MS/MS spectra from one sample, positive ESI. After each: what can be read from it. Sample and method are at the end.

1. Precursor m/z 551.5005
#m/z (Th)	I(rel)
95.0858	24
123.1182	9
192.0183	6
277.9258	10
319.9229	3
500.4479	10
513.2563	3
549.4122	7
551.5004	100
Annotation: By mass alone: 123.1182 C9H15+, 95.0858 C7H11+. tR 7.5 min.

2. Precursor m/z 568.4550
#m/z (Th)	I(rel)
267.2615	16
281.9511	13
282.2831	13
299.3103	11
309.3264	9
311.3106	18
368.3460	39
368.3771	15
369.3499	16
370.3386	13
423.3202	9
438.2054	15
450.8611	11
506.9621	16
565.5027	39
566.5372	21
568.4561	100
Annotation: Ion formula probably C33H62NO6+. This scan alone may not settle the call. Much of the strong signal is not assigned to this ion. tR 7.5 min.

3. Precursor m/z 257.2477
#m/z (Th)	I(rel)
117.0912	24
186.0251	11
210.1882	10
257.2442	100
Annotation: Ion formula probably C16H33O2+. (p = 0.78). tR 7.7 min.
Ranked candidates for C16H32O2 [M+H]+: 8-methylnonyl hexanoate, CCCCCC(=O)OCCCCCCCC(C)C 37%; decyl hexanoate, CCCCCCCCCCOC(=O)CCCCC 11%; 8-methylnonyl 4-methylpentanoate, CC(C)CCCCCCCOC(=O)CCC(C)C 5%; decyl 4-methylpentanoate, CCCCCCCCCCOC(=O)CCC(C)C 4%; Tetradecyl acetate, CCCCCCCCCCCCCCOC(C)=O 3%; other 40%
Assigned peaks: 257.2442 = precursor; 117.0912 = C6H13O2+ loss of C10H20

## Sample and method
Sample origin: Staphylococcus aureus
MS platform: maXis
Study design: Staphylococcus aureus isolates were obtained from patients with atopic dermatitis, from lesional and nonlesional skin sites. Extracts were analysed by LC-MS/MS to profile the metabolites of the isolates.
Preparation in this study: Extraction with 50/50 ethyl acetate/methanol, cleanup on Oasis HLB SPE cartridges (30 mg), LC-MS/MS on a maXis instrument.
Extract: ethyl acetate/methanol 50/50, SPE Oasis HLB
Clinical group: atopic dermatitis
Material: bacterial isolate extract
Project: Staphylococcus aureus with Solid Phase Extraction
